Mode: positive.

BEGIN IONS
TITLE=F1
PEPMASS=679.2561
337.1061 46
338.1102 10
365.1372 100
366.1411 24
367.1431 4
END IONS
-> Ranked ion formulas (unconfirmed): C40H39O10+ 0.21. Retention time: 10.8 min.

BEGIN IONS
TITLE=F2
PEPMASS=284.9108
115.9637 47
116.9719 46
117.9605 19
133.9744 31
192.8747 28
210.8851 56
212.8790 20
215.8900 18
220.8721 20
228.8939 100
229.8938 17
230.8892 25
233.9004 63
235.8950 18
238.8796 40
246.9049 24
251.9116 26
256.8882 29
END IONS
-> Likely inorganic or metal-containing ion. Confidence 0.80. Retention time: 12.0 min.

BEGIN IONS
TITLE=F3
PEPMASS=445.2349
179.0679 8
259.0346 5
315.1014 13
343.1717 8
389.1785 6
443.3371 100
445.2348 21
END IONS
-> Best ion formula, uncertain: C20H39NaO7P+. Some main peaks are unassigned, so the spectrum may be mixed. Retention time: 10.6 min.

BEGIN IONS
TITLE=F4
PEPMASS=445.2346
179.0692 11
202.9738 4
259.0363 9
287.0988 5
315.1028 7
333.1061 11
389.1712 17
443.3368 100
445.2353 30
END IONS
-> Best ion formula, uncertain: C20H39NaO7P+. Retention time: 11.1 min.

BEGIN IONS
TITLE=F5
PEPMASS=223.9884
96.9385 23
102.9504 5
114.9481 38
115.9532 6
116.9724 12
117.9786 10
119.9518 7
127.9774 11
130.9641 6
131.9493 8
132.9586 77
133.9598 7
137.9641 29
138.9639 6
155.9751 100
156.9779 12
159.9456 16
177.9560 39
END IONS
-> Likely inorganic or metal-containing ion. Confidence 0.80. Retention time: 12.1 min.

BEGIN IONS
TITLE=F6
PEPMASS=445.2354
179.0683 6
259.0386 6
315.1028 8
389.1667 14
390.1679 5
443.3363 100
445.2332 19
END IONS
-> Best ion formula, uncertain: C20H39NaO7P+. Another ion of the same compound would help confirm this. Some main peaks are unassigned, so the spectrum may be mixed. Retention time: 11.7 min.

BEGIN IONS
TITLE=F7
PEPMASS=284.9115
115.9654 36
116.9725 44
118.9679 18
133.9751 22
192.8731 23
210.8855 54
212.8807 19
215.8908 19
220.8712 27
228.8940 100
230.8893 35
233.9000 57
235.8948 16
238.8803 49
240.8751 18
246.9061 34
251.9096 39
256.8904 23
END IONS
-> Likely inorganic or metal-containing ion. Confidence 0.80. Retention time: 10.9 min.

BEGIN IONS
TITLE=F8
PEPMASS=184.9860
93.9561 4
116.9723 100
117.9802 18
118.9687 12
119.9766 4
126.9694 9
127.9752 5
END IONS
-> Likely inorganic or metal-containing ion. Confidence 0.80. Retention time: 10.9 min.

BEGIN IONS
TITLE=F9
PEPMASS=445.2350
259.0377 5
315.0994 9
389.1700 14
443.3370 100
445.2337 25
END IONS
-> Best ion formula, uncertain: C20H39NaO7P+. Some main peaks are unassigned, so the spectrum may be mixed. Retention time: 10.6 min.

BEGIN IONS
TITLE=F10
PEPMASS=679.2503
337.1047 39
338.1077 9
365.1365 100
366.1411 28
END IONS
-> Ranked ion formulas (unconfirmed): C29H43O18+ 0.21. Retention time: 12.0 min.

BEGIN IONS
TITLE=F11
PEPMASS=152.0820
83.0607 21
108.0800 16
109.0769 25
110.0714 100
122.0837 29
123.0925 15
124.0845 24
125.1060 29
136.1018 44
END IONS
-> Ion formula C7H10N3O+; adduct and structure open. Retention time: 12.1 min.

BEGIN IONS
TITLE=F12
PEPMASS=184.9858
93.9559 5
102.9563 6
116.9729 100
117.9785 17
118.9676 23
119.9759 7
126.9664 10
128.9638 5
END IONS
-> Likely inorganic or metal-containing ion. Confidence 0.80. Retention time: 11.8 min.

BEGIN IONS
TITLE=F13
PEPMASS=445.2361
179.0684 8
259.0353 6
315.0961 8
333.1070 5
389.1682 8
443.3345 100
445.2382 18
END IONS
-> Best ion formula, uncertain: C20H39NaO7P+. Some main peaks are unassigned, so the spectrum may be mixed. Retention time: 10.5 min.

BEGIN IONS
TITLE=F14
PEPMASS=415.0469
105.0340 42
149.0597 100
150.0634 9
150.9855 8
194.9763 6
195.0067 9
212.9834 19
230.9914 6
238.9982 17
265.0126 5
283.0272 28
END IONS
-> Ranked ion formulas (unconfirmed): C15H15N2O10S+ 0.15. Retention time: 12.5 min.

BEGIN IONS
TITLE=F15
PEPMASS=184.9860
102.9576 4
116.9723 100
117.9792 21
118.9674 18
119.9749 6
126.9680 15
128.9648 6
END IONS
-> Likely inorganic or metal-containing ion. Confidence 0.80. Retention time: 11.5 min.

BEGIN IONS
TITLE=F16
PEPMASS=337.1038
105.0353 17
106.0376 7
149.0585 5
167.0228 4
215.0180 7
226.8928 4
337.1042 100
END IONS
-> [M+Na]+ of C18H18O5; a weak lead is Diethylene glycol dibenzoate, O=C(OCCOCCOC(=O)c1ccccc1)c1ccccc1 or something close to it. Confidence 0.70. Retention time: 12.5 min.
Ranked candidates for C18H18O5 [M+Na]+: Diethylene glycol dibenzoate, O=C(OCCOCCOC(=O)c1ccccc1)c1ccccc1 (0.46); none of these (0.54)
Annotated peaks: 105.0353: C7H5O+; 337.1042: C18H18NaO5+ precursor

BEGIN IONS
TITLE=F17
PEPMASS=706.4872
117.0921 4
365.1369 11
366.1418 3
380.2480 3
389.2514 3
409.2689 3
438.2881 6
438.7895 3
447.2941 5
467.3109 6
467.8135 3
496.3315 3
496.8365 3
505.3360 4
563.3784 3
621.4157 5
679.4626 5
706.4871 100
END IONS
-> Ranked ion formulas (unconfirmed): C40H69NO7P+ 0.17. Retention time: 11.8 min.

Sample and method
Organism or sample type: Homo sapiens
Acquired on: maXis
Preparation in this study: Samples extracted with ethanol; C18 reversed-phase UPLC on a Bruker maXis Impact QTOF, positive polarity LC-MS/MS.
Material: feces
Method: C18 RP-UPLC maXis Impact positive mode
Clinical group: healthy late preterm infant
Accession: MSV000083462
